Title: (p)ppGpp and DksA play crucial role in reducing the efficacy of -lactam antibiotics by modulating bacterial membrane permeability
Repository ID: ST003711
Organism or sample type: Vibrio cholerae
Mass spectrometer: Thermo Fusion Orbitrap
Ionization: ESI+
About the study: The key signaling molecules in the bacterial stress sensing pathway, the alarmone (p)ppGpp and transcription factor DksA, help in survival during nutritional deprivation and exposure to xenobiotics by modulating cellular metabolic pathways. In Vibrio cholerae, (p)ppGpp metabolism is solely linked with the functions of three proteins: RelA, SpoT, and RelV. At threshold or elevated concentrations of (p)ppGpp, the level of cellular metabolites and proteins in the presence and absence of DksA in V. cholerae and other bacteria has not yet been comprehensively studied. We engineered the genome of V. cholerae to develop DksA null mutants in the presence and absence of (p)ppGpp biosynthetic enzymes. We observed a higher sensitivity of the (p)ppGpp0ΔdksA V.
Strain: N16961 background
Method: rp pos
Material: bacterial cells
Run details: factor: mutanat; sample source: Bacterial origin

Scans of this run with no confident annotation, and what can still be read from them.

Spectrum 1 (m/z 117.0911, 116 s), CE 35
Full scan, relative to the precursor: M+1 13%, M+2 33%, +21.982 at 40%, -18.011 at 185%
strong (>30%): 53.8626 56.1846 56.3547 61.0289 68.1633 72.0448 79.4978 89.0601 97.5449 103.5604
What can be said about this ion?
C6H13O2+; most likely C6H12O2 as [M+H]+. No structure assigned. Much of the strong signal is not assigned to this ion.

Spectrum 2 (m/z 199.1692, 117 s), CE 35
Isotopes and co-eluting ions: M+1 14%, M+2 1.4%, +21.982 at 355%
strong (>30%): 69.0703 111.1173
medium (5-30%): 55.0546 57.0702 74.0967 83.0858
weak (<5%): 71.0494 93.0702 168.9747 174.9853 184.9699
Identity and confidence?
C12H23O2+; most likely C12H22O2 as [M+H]+. No structure assigned. (p = 0.87).
Peak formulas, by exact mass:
  55.0546 = C4H7+
  57.0702 = C4H9+
  69.0703 = C5H9+
  83.0858 = C6H11+
  111.1173 = C8H15+

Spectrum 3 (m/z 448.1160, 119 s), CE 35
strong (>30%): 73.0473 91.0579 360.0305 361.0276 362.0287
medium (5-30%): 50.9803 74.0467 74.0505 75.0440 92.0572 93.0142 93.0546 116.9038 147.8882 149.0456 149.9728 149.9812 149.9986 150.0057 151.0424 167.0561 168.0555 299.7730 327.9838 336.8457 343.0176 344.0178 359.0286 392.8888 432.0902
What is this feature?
Likely metal adduct ion. (p = 0.89)

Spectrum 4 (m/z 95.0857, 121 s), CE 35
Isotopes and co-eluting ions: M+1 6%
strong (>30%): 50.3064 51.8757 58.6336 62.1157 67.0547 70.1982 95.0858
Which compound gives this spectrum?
Ion formula C7H11+; adduct and structure open. This scan alone may not settle the call. Much of the strong signal is not assigned to this ion.

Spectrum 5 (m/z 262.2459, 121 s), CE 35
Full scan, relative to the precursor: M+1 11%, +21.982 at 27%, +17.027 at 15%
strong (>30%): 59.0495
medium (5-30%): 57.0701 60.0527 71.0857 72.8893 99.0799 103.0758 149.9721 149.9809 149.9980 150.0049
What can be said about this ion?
C15H33O3+; most likely C15H32O3 as [M+H]+. No structure assigned. Likely class: Organooxygen compounds. The selected precursor is its M+1 isotope peak. (p = 0.90)

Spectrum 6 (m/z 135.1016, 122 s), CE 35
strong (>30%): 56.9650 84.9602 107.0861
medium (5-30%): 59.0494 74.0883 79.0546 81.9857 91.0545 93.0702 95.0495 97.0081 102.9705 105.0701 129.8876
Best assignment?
Tentative composition C6H15O3+. Much of the strong signal is not assigned to this ion. The spectrum may be mixed.

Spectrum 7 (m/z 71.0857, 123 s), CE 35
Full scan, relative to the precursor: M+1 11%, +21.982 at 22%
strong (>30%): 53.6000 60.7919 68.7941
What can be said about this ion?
Ion formula C5H11+; adduct and structure open. Possibly formed in the source. Much of the strong signal is not assigned to this ion.

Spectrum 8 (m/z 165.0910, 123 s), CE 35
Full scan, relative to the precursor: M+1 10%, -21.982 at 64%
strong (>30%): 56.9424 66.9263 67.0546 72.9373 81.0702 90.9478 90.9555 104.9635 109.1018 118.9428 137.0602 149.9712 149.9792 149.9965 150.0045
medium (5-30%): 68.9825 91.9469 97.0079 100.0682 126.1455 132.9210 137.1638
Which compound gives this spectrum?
Tentative composition C10H13O2+. This scan alone may not settle the call. Much of the strong signal is not assigned to this ion.

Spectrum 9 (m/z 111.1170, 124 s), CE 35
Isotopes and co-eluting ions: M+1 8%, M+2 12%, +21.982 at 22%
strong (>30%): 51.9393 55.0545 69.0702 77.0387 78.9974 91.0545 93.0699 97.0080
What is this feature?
Ion formula C8H15+; adduct and structure open.

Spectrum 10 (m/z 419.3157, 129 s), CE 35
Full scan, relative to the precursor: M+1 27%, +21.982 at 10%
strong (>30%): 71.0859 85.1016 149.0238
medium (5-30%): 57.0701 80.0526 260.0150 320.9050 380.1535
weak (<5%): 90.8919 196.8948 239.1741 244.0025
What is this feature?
Formula candidates: C26H43O4+ 0.87. If right, neutral C26H42O4, [M+H]+. Under C26H43O4+: assigned ions: 149.0238 C8H5O3+, 85.1016 C6H13+, 71.0859 C5H11+, 57.0701 C4H9+. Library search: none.

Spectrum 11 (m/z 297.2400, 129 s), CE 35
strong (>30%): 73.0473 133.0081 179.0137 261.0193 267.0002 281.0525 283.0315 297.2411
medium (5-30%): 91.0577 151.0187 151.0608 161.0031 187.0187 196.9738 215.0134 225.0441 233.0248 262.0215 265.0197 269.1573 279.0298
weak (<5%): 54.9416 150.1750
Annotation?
Likely siloxane background ion. This scan alone may not settle the call. (p = 0.93) The spectrum may be mixed.

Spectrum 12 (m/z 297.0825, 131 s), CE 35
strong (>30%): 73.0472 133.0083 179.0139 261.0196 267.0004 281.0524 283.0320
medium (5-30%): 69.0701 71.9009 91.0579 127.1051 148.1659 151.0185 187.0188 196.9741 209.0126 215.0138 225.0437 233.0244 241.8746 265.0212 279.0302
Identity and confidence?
Likely siloxane background ion. This scan alone may not settle the call. (p = 0.93) The spectrum may be mixed.

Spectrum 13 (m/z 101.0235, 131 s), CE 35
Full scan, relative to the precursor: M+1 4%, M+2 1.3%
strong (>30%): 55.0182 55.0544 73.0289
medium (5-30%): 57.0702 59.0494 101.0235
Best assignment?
Ion formula C4H5O3+; adduct and structure open. (p = 0.99).
Ranked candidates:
  0.22 Succinic acid, O=C(O)CCC(=O)O as [M+H-H2O]+
  0.06 Succinic anhydride, O=C1CCC(=O)O1 as [M+H]+
  0.72 something else
Peak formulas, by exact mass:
  55.0182 = C3H3O+
  73.0289 = C3H5O2+
  101.0235 = C4H5O3+ (precursor)

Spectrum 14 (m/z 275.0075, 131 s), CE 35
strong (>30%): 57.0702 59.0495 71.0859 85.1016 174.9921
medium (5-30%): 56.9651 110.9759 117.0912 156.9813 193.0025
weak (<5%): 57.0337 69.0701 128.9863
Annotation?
Fragments with one fitting formula: 71.0859 C5H11+, 59.0495 C3H7O+, 57.0702 C4H9+. Formula candidates: C6H11O10S+ 0.49. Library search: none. The spectrum may be mixed.

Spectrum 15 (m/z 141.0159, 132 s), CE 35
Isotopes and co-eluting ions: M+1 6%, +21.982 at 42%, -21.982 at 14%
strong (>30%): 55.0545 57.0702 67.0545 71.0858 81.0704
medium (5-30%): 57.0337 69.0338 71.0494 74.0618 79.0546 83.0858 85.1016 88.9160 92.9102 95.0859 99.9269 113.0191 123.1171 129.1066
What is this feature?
Fragments with one fitting formula: 69.0338 C4H5O+, 57.0337 C3H5O+. Formula: undetermined. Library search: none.

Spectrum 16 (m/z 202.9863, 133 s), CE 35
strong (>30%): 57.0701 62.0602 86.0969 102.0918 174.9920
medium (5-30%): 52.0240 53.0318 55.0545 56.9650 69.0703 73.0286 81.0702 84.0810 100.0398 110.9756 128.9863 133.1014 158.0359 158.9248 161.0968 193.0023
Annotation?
Neutral losses: CO to 174.9920. Formula: undetermined. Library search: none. The spectrum may be mixed.
